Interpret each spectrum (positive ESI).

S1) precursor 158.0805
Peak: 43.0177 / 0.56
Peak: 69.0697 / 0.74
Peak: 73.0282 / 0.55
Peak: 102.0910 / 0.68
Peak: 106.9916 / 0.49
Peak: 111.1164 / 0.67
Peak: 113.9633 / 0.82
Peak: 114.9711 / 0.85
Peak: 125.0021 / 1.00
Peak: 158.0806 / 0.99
Ion formula probably C7H12NO3+. The call may need more than this one scan. Retention 1515 s.

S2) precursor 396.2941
Peak: 57.0697 / 0.10 C4H9+
Peak: 59.0490 / 0.16 C3H7O+
Peak: 71.0853 / 0.08 C5H11+
Peak: 81.0697 / 0.05 C6H9+
Peak: 85.1008 / 0.09 C6H13+
Peak: 87.0437 / 0.40 C4H7O2+
Peak: 89.0593 / 0.35 C4H9O2+
Peak: 101.0593 / 1.00 C5H9O2+
Peak: 133.0855 / 0.22 C6H13O3+
Peak: 228.2033 / 0.09
Ion C19H42NO7+, likely [M+NH4]+ of C19H38O7; structure open. Retention 1517 s.

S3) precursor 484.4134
Peak: 59.0490 / 0.16 C3H7O+
Peak: 69.0697 / 0.20 C5H9+
Peak: 81.0696 / 0.20 C6H9+
Peak: 89.0594 / 0.23
Peak: 95.0851 / 0.15 C7H11+
Peak: 107.0851 / 0.16 C8H11+
Peak: 121.1006 / 0.15 C9H13+
Peak: 133.0856 / 0.17
Peak: 324.1329 / 1.00
Peak: 325.1364 / 0.19
Ion formula probably C32H54NO2+. This ion alone may not settle the call. Retention 1518 s.

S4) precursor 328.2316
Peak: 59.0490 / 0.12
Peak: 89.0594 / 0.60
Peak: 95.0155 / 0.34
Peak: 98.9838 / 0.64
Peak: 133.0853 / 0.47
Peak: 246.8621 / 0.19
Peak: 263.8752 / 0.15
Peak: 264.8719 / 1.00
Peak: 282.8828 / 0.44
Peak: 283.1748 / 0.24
Ion formula probably C14H34NO7+. Much of the strong signal is not assigned to this ion. Retention 1520 s.

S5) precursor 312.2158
Peak: 73.0282 / 0.71 C3H5O2+
Peak: 91.0540 / 0.98 C7H7+
Peak: 95.0852 / 0.67 C7H11+
Peak: 123.0801 / 0.69 C8H11O+
Peak: 143.1064 / 0.86 C8H15O2+
Peak: 149.0228 / 0.53 C8H5O3+
Peak: 149.0595 / 0.65 C9H9O2+
Peak: 191.1426 / 0.65 C13H19O+
Peak: 233.1529 / 0.56 C15H21O2+ (loss of C2H9NO2)
Peak: 308.8990 / 1.00
Ion formula probably C17H30NO4+. Retention 1520 s.

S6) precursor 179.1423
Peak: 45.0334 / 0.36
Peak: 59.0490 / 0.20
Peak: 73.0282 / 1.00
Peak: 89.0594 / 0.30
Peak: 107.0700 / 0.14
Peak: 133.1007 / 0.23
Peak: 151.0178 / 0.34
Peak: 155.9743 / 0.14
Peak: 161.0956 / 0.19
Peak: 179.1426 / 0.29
Ion C12H19O+, likely [M+H]+ of C12H18O; structure open. Retention 1520 s.

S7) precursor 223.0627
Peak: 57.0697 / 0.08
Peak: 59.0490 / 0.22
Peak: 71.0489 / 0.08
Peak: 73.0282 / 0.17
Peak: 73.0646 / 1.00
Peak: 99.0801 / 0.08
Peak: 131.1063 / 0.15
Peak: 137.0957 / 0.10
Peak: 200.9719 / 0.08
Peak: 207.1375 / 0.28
By mass alone: 131.1063 C7H15O2+, 99.0801 C6H11O+, 73.0646 C4H9O+, 73.0282 C3H5O2+, 71.0489 C4H7O+, 59.0490 C3H7O+, 57.0697 C4H9+. Retention 1520 s.

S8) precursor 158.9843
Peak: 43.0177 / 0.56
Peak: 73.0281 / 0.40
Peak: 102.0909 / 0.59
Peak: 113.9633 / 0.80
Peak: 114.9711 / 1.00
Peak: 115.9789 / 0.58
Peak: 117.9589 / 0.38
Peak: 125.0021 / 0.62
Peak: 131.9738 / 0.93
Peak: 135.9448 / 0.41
Likely iron adduct ion: FeC3H7N2O2+. Retention 1521 s.

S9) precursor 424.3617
Peak: 57.0697 / 0.23 C4H9+
Peak: 69.0697 / 0.30 C5H9+
Peak: 71.0853 / 0.23 C5H11+
Peak: 81.0696 / 0.26 C6H9+
Peak: 85.1008 / 0.33 C6H13+
Peak: 89.0594 / 1.00
Peak: 109.1006 / 0.30 C8H13+
Peak: 119.0850 / 0.24 C9H11+
Peak: 133.0854 / 0.66
Peak: 239.1485 / 0.24 C10H23O6+
[M+NH4]+ of C22H46O6; a weak lead is Laureth-5, CCCCCCCCCCCCOCCOCCOCCOCCOCCO or something close to it. Retention 1523 s.
Chance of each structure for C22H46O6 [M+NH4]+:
  Laureth-5, CCCCCCCCCCCCOCCOCCOCCOCCOCCO (43%)
  something else (57%)

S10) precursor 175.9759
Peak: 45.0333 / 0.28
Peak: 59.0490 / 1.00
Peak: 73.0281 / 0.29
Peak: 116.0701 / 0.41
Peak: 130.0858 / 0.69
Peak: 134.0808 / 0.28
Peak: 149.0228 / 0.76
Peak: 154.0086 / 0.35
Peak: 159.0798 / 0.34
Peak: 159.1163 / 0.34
Unassigned. Retention 1523 s.

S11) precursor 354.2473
Peak: 59.0490 / 0.56 C3H7O+
Peak: 73.0281 / 0.10 C3H5O2+
Peak: 87.0437 / 1.00 C4H7O2+
Peak: 89.0593 / 0.11 C4H9O2+
Peak: 101.0594 / 0.05 C5H9O2+
Peak: 117.0905 / 0.22 C6H13O2+
Peak: 133.0855 / 0.05 C6H13O3+
Peak: 143.1061 / 0.11 C8H15O2+
Peak: 175.1324 / 0.05 C9H19O3+
Peak: 308.8992 / 0.05
Ion C16H36NO7+, likely [M+NH4]+ of C16H32O7; structure open. Retention 1524 s.

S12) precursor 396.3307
Peak: 57.0697 / 0.09 C4H9+
Peak: 59.0490 / 0.11 C3H7O+
Peak: 71.0853 / 0.10 C5H11+
Peak: 85.1009 / 0.06 C6H13+
Peak: 87.0437 / 0.26 C4H7O2+
Peak: 89.0593 / 0.28 C4H9O2+
Peak: 101.0593 / 1.00 C5H9O2+
Peak: 133.0855 / 0.14 C6H13O3+
Peak: 227.1996 / 0.04
Peak: 228.2029 / 0.06
Ion C20H46NO6+, likely [M+NH4]+ of C20H42O6; structure open. Retention 1526 s.
Chance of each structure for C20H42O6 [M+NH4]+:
  2-[2-[2-[2-(2-decoxyethoxy)ethoxy]ethoxy]ethoxy]ethanol, CCCCCCCCCCOCCOCCOCCOCCOCCO (20%)
  CCCCCCCCC(C)OCCOCCOCCOCCOCCO (6%)
  CCCCCCC(C)CCOCCOCCOCCOCCOCCO (3%)
  something else (71%)

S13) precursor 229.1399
Peak: 57.0697 / 0.14 C4H9+
Peak: 69.0696 / 0.06 C5H9+
Peak: 81.0696 / 0.09 C6H9+
Peak: 83.0852 / 0.12 C6H11+
Peak: 95.0852 / 0.23 C7H11+
Peak: 97.1009 / 0.08 C7H13+
Peak: 109.1007 / 0.15 C8H13+
Peak: 175.1479 / 0.14
Peak: 181.0966 / 0.28
Peak: 229.1405 / 1.00 C10H22NaO4+ (precursor)
Ion C10H22NaO4+, likely [M+Na]+ of C10H22O4; structure open. Class: Organooxygen compounds. This ion alone may not settle the call. Retention 1526 s.

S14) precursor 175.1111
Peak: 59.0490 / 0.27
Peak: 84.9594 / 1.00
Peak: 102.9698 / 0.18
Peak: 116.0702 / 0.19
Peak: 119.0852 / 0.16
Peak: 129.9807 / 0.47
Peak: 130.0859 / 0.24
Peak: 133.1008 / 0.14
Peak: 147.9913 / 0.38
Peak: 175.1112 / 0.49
Ion formula probably C12H15O+. May be an in-source fragment. Much of the strong signal is not assigned to this ion. Retention 1528 s.

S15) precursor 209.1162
Peak: 57.0333 / 0.10 C3H5O+
Peak: 57.0697 / 0.10 C4H9+
Peak: 59.0489 / 0.40 C3H7O+
Peak: 73.0645 / 1.00 C4H9O+
Peak: 74.0679 / 0.62
Peak: 89.0593 / 0.16
Peak: 151.1112 / 0.11 C10H15O+ (loss of C2H2O2)
Peak: 191.1061 / 0.13 C12H15O2+ (loss of H2O)
Peak: 191.1424 / 0.14
Peak: 209.1178 / 0.12 C12H17O3+ (precursor)
Ion C12H17O3+, likely [M+H]+ of C12H16O3; structure open. Retention 1528 s.

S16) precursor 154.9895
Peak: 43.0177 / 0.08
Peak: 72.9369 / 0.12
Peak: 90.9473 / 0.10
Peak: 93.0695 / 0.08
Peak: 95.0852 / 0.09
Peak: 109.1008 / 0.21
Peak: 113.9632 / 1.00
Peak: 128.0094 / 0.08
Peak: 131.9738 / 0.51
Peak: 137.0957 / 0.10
Likely iron adduct ion: FeC4H7N2O+. Retention 1530 s.

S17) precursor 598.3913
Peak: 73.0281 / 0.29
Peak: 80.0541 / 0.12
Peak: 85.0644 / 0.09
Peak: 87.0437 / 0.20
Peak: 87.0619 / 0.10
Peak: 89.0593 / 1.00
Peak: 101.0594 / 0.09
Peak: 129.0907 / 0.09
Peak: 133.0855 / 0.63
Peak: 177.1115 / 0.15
By mass alone: 133.0855 C6H13O3+, 129.0907 C7H13O2+, 101.0594 C5H9O2+, 89.0593 C4H9O2+, 87.0437 C4H7O2+, 85.0644 C5H9O+, 73.0281 C3H5O2+. Often a marker: 133.0855 (polyethylene glycol unit), 89.0593 (polyethylene glycol unit); isomers are possible. Ranked ion formulas (unconfirmed): C32H56NO9+ (score 0.15, explains 78%). Retention 1530 s.

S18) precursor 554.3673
Peak: 59.0489 / 0.38 C3H7O+
Peak: 73.0282 / 0.22 C3H5O2+
Peak: 75.0438 / 0.26 C3H7O2+
Peak: 81.0697 / 0.19 C6H9+
Peak: 87.0437 / 0.26 C4H7O2+
Peak: 89.0593 / 1.00
Peak: 101.0592 / 0.20 C5H9O2+
Peak: 102.0670 / 0.16
Peak: 107.0853 / 0.20 C8H11+
Peak: 133.0855 / 0.50
Ion formula probably C30H52NO8+. Retention 1530 s.

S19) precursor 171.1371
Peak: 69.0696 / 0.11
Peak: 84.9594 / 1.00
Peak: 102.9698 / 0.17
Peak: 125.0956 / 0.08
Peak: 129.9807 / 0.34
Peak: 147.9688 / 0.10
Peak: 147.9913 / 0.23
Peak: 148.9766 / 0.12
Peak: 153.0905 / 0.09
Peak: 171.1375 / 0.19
Ion C10H19O2+, likely [M+H]+ of C10H18O2; structure open. Much of the strong signal is not assigned to this ion. Retention 1531 s.

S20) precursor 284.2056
Peak: 57.0697 / 0.36 C4H9+
Peak: 73.0281 / 0.35 C3H5O2+
Peak: 81.0696 / 0.20 C6H9+
Peak: 89.0593 / 1.00 C4H9O2+
Peak: 109.1008 / 0.20 C8H13+
Peak: 133.0855 / 0.94 C6H13O3+
Peak: 143.1062 / 0.20 C8H15O2+
Peak: 207.1375 / 0.25
Peak: 239.1483 / 0.73 C10H23O6+ (loss of C2H7N)
Peak: 262.0730 / 0.29
Ion formula probably C12H30NO6+. The call may need more than this one scan. Retention 1531 s.
Chance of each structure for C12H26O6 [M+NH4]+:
  3,6,9,12,15-Pentaoxaheptadecan-1-ol, CCOCCOCCOCCOCCOCCO (39%)
  something else (61%)

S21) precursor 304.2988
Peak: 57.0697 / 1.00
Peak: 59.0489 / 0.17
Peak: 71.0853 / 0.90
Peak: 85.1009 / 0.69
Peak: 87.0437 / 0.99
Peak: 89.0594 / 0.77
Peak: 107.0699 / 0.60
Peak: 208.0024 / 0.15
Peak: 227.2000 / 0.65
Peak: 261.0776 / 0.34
Ion formula probably C21H38N+. The call may need more than this one scan. Much of the strong signal is not assigned to this ion. Retention 1534 s.

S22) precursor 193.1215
Peak: 45.0334 / 0.72 C2H5O+
Peak: 46.0650 / 0.29
Peak: 59.0490 / 0.07 C3H7O+
Peak: 73.0282 / 0.06 C3H5O2+
Peak: 89.0594 / 1.00
Peak: 107.0699 / 0.05
Peak: 126.9715 / 0.05
Peak: 133.0855 / 0.26
Peak: 135.1163 / 0.06 C10H15+ (loss of C2H2O2)
Peak: 151.0959 / 0.05
Ion C12H17O2+, likely [M+H]+ of C12H16O2; structure open. Retention 1534 s.

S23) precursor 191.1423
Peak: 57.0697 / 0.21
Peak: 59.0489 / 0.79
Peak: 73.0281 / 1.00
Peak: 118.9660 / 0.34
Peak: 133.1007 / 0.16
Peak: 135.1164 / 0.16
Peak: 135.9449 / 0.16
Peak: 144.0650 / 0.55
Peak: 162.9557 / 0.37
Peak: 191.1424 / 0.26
Ion formula probably C13H19O+. Much of the strong signal is not assigned to this ion. Retention 1536 s.

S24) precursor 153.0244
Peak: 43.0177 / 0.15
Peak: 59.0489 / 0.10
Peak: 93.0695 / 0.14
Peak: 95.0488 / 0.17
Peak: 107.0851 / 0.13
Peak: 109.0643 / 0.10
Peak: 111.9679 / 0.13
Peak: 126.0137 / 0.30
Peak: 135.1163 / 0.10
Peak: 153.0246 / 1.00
Losses from the precursor: HCN to 126.0137. Retention 1537 s.

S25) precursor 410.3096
Peak: 57.0696 / 0.28 C4H9+
Peak: 69.0696 / 0.19 C5H9+
Peak: 71.0853 / 0.22 C5H11+
Peak: 74.0961 / 0.28
Peak: 87.0438 / 0.31 C4H7O2+
Peak: 89.0593 / 0.55 C4H9O2+
Peak: 101.0593 / 1.00 C5H9O2+
Peak: 133.0856 / 0.32 C6H13O3+
Peak: 171.1373 / 0.35 C10H19O2+
Peak: 199.1686 / 0.24 C12H23O2+
Ion formula probably C20H44NO7+. Retention 1537 s.

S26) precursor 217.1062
Peak: 57.0697 / 0.19 C4H9+
Peak: 71.0489 / 0.20 C4H7O+
Peak: 90.0546 / 0.21
Peak: 111.0436 / 0.50 C6H7O2+
Peak: 155.0697 / 0.76 C8H11O3+ (loss of C2H6O2)
Peak: 157.1005 / 0.19
Peak: 170.1533 / 0.57
Peak: 173.0802 / 1.00 C8H13O4+ (loss of C2H4O)
Peak: 199.1475 / 0.52
Peak: 217.1062 / 0.93 C10H17O5+ (precursor)
[M+H]+ of C10H16O5; a weak lead is Lactone G (AA-DEG), O=C1CCCCC(=O)OCCOCCO1 or something close to it. Retention 1539 s.
Chance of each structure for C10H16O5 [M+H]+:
  Lactone G (AA-DEG), O=C1CCCCC(=O)OCCOCCO1 (25%)
  something else (75%)

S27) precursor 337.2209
Peak: 57.0697 / 0.28 C4H9+
Peak: 59.0489 / 0.20 C3H7O+
Peak: 71.0853 / 0.24 C5H11+
Peak: 85.1009 / 0.20 C6H13+
Peak: 87.0437 / 0.51 C4H7O2+
Peak: 89.0593 / 1.00 C4H9O2+
Peak: 101.0593 / 0.09 C5H9O2+
Peak: 133.0855 / 0.24 C6H13O3+
Peak: 151.0959 / 0.47 C6H15O4+
Peak: 171.1377 / 0.06 C10H19O2+
Ion C16H33O7+, likely [M+H]+ of C16H32O7; structure open. Retention 1539 s.

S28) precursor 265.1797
Peak: 59.0490 / 0.08 C3H7O+
Peak: 69.0696 / 0.07 C5H9+
Peak: 71.0489 / 0.06 C4H7O+
Peak: 73.0281 / 1.00 C3H5O2+
Peak: 89.0593 / 0.37
Peak: 98.9838 / 0.22
Peak: 127.0747 / 0.07 C7H11O2+
Peak: 133.0854 / 0.18
Peak: 195.1220 / 0.23
Peak: 233.1526 / 0.07 C15H21O2+ (loss of CH4O)
Ion C16H25O3+, likely [M+H]+ of C16H24O3; structure open. Retention 1540 s.

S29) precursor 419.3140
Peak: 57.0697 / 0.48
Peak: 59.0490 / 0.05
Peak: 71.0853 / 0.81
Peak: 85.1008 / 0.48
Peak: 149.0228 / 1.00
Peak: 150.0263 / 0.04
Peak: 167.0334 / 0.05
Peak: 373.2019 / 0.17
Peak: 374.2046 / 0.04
Ranked ion formulas (unconfirmed): C26H43O4+ (score 0.84, explains 72%). If C26H43O4+: fragment formulas: 167.0334 C8H7O4+, 149.0228 C8H5O3+, 85.1008 C6H13+, 71.0853 C5H11+, 59.0490 C3H7O+, 57.0697 C4H9+. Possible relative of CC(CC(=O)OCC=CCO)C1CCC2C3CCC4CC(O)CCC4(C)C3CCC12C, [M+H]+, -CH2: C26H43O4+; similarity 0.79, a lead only. Retention 1541 s.

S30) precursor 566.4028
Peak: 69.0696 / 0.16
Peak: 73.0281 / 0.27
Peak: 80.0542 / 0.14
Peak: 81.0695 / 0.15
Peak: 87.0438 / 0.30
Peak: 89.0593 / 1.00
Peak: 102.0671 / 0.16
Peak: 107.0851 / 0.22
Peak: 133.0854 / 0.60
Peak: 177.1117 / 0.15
Ranked ion formulas (unconfirmed): C32H56NO7+ (score 0.70, explains 88%). If C32H56NO7+: assigned ions: 107.0851 C8H11+, 87.0438 C4H7O2+, 81.0695 C6H9+, 73.0281 C3H5O2+, 69.0696 C5H9+. Retention 1543 s.

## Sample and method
Source: Archangium primigenium
Mass spectrometer: Orbitrap Fusion
Method: Orbitrap Fusion
Title: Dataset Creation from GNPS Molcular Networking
